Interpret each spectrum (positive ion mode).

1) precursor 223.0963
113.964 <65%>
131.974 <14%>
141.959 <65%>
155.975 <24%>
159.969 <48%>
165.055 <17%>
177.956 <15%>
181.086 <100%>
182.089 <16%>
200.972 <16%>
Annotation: Losses from the precursor: C2H2O to 181.086. Main product ions: 181.086 C10H13O3+, 165.055 C9H9O3+. Likely formula C12H14O4 ([M+H]+, ion C12H15O4+). Much of the strong signal is not assigned to this ion. Eluted at 3.9 min.

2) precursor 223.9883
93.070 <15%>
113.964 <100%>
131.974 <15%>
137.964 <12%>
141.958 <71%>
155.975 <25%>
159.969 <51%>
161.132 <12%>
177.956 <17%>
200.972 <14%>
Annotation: Likely inorganic or metal-containing ion. Eluted at 3.9 min.

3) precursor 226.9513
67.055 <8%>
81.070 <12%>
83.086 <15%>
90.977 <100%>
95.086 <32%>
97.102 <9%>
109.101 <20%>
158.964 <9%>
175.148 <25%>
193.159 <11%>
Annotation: Probably not a sample metabolite as such: salt cluster ion, C3HO4F3Na3+. Eluted at 4.0 min.

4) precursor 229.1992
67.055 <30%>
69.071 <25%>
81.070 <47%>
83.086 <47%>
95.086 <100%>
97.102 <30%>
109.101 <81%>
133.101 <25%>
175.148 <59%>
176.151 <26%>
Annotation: The ion is C13H26NO2+. The selected precursor is its M+1 isotope peak. Eluted at 4.0 min.

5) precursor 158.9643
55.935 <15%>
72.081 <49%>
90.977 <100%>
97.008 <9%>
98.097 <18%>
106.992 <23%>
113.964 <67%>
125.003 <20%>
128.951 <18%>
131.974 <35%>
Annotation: Likely inorganic or metal-containing ion. This scan alone may not settle the call. Eluted at 4.0 min.

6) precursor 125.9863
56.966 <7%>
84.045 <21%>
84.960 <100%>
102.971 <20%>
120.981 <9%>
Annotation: Probably not a sample metabolite as such: calcium adduct ion, CaC3H4NO2+. Eluted at 4.0 min.

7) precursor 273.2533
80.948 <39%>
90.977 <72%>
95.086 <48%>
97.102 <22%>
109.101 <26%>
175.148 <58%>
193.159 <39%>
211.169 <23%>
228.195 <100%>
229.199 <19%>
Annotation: Losses from the precursor: C2H7N to 228.195. Fragments with one fitting formula: 97.102 C7H13+. No confident formula. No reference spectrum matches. Eluted at 4.0 min.

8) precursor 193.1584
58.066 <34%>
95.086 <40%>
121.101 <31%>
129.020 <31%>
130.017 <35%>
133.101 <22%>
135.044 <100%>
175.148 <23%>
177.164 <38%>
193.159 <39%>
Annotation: Losses from the precursor: H2O to 175.148. Main product ions: 175.148 C13H19+, 133.101 C10H13+, 121.101 C9H13+, 95.086 C7H11+. The ion is C13H21O+. May be an in-source fragment. Eluted at 4.0 min.

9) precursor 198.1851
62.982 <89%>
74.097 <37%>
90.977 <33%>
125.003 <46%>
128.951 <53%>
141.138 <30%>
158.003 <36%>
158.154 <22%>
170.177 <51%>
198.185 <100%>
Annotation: Ion formula probably C12H24NO+. The call may need more than this one scan. Much of the strong signal is not assigned to this ion. Eluted at 4.0 min.

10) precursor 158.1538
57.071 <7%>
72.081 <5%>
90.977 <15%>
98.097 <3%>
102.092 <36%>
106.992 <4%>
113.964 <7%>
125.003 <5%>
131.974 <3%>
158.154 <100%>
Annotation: Losses from the precursor: C4H8 to 102.092. Main product ions: 102.092 C5H12NO+, 57.071 C4H9+. Likely formula C9H19NO ([M+H]+, ion C9H20NO+). Eluted at 4.1 min.
Possible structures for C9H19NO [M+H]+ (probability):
- N-(2-methylpropyl)pentanamide, CCCCC(=O)NCC(C)C, p=11%
- 3-methyl-N-(2-methylpropyl)butanamide, CC(C)CNC(=O)CC(C)C, p=8%
- N,N-dibutylformamide, CCCCN(C=O)CCCC, p=4%
- none of these, p=77%

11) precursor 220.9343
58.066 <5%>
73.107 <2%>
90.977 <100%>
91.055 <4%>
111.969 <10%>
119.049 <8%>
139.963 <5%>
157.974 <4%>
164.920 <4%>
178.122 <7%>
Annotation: Likely inorganic or metal-containing ion. Eluted at 4.1 min.

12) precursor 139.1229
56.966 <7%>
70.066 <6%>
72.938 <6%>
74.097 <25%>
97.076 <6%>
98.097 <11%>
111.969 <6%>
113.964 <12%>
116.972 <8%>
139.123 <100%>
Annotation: Losses from the precursor: C3H6 to 97.076. Ion formula probably C8H15N2+. The call may need more than this one scan. Eluted at 4.1 min.

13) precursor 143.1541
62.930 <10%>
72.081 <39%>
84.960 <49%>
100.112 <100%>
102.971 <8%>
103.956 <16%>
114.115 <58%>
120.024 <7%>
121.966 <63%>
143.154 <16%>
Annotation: Likely formula C8H18N2 ([M+H]+, ion C8H19N2+). Eluted at 4.1 min.

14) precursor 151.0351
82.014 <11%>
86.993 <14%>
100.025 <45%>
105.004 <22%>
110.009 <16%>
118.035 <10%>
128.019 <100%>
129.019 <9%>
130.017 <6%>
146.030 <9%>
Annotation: Probably not a sample metabolite as such: magnesium adduct ion, MgC5H7N2O2+. Eluted at 4.1 min.

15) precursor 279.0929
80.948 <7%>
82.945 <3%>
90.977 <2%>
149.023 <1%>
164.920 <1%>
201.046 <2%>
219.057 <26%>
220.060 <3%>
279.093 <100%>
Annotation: The ion is C18H16OP+. This scan alone may not settle the call. Eluted at 4.2 min.

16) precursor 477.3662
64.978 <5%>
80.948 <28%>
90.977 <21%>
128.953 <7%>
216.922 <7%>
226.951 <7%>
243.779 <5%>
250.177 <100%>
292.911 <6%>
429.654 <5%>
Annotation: Tentatively 13-aminotridec-8-enoic acid, NCCCCC=CCCCCCCC(=O)O or a related isomer (C13H25NO2, [2M+Na]+). This ion alone may not settle the call. Eluted at 4.2 min.

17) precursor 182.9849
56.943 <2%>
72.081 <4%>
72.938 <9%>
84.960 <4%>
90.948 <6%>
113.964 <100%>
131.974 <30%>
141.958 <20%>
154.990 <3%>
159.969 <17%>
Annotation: Likely inorganic or metal-containing ion. Eluted at 4.2 min.

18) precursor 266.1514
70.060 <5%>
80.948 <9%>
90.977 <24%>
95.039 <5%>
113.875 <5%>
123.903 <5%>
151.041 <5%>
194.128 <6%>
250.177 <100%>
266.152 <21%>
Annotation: The ion is C13H25KNO2+. This ion alone may not settle the call. Much of the strong signal is not assigned to this ion. Eluted at 4.2 min.

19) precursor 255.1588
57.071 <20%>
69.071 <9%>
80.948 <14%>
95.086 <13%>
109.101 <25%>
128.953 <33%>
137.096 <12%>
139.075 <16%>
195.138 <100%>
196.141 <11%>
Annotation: Losses from the precursor: C2H4O2 to 195.138, C6H10O4 to 109.101. Fragment formulas: 195.138 C12H19O2+, 109.101 C8H13+. Likely formula C14H22O4 ([M+H]+, ion C14H23O4+). Eluted at 4.2 min.

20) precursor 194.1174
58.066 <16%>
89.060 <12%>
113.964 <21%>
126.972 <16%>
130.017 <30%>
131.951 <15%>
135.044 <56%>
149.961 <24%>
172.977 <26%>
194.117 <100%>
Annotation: Losses from the precursor: C3H9N to 135.044. The ion is C11H16NO2+. This scan alone may not settle the call. Eluted at 4.2 min.

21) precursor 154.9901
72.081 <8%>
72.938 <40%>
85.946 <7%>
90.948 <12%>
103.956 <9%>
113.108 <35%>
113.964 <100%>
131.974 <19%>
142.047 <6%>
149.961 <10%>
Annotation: Likely inorganic or metal-containing ion. Eluted at 4.2 min.

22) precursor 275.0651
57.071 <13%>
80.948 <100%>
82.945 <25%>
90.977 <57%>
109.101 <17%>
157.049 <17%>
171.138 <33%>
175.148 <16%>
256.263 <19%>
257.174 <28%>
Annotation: No confident formula. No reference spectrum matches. Eluted at 4.3 min.

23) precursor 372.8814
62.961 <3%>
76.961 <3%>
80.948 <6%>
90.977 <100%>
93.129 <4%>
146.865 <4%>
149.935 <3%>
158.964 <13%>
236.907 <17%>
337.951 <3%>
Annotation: Likely inorganic or metal-containing ion. Eluted at 4.3 min.

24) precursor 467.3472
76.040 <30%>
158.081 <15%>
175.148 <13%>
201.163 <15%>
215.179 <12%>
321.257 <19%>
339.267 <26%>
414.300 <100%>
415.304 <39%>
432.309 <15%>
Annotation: Fragment formulas: 414.300 C26H40NO3+, 321.257 C24H33+, 201.163 C15H21+, 175.148 C13H19+, 158.081 C7H12NO3+, 76.040 C2H6NO2+. [M+NH4]+ of C26H43NO5; probably Glycoursodeoxycholic acid, CC(CCC(=O)NCC(=O)O)C1CCC2C3C(O)CC4CC(O)CCC4(C)C3CCC12C or a near isomer. Likely class: Steroids and steroid derivatives. Eluted at 4.3 min.

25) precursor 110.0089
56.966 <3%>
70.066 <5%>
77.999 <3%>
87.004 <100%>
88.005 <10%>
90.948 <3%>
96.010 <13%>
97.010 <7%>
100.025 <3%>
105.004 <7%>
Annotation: Probably not a sample metabolite as such: magnesium adduct ion, MgC3H4NO2+. Eluted at 4.4 min.

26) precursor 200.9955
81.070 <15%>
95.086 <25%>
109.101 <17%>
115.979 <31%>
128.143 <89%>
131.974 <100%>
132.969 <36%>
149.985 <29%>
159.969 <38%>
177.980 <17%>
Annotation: Likely inorganic or metal-containing ion. Eluted at 4.4 min.

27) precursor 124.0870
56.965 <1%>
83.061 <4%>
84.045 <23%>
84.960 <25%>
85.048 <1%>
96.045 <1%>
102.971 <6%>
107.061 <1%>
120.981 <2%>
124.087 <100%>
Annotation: Ion formula probably C6H10N3+. The call may need more than this one scan. Eluted at 4.4 min.

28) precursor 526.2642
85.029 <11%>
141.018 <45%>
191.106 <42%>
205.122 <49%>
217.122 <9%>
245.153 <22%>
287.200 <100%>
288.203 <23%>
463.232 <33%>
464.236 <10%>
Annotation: Assigned ions: 287.200 C19H27O2+, 205.122 C13H17O2+. Likely formula C26H36O10 ([M+NH4]+, ion C26H40NO10+). Eluted at 4.5 min.

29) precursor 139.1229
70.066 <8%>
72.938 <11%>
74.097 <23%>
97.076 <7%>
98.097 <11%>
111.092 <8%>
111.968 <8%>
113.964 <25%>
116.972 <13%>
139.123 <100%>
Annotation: Losses from the precursor: C2H4 to 111.092, C3H6 to 97.076. Ion formula probably C8H15N2+. The call may need more than this one scan. Eluted at 4.5 min.

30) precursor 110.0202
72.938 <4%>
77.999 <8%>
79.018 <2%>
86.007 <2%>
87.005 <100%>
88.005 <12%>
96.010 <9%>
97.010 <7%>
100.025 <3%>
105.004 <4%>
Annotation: Probably not a sample metabolite as such: magnesium adduct ion, MgC2H4N3O+. This scan alone may not settle the call. Eluted at 4.5 min.

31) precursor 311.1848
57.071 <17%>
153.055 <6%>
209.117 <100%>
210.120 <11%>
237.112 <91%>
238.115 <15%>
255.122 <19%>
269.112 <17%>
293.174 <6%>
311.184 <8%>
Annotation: Losses from the precursor: C4H8 to 255.122. Peaks explained: 293.174 C17H25O4+, 255.122 C13H19O5+, 237.112 C13H17O4+, 209.117 C12H17O3+, 153.055 C8H9O3+, 57.071 C4H9+. Likely formula C17H26O5 ([M+H]+, ion C17H27O5+). Eluted at 4.5 min.

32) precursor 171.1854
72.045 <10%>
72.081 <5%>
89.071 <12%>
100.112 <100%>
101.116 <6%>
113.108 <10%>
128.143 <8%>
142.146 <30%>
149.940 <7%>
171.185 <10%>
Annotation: Fragments: 113.108 C6H13N2+, 100.112 C6H14N+. Likely formula C10H22N2 ([M+H]+, ion C10H23N2+). Eluted at 4.5 min.
Possible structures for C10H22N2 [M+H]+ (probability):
- N,N,N',N'-tetraethylethene-1,2-diamine, CCN(C=CN(CC)CC)CC, p=17%
- none of these, p=83%

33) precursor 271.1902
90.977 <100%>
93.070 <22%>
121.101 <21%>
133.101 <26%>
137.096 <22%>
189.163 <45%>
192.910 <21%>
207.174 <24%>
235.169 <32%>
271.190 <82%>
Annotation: Losses from the precursor: 2 H2O to 235.169, CH2O2 + H2O to 207.174. Peaks explained: 235.169 C15H23O2+, 189.163 C14H21+. Likely formula C15H26O4 ([M+H]+, ion C15H27O4+). Eluted at 4.5 min.

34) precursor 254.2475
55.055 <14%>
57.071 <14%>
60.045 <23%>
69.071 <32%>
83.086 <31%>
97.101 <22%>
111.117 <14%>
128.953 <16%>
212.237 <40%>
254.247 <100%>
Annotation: Losses from the precursor: C2H2O to 212.237. Main product ions: 212.237 C14H30N+, 69.071 C5H9+. Likely formula C16H31NO ([M+H]+, ion C16H32NO+). Eluted at 4.6 min.

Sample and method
Sample origin: Homo sapiens
MS platform: Q Exactive
Study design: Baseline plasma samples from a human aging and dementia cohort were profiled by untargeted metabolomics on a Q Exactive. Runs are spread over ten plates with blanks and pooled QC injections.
Sample metadata: material: blood plasma
Data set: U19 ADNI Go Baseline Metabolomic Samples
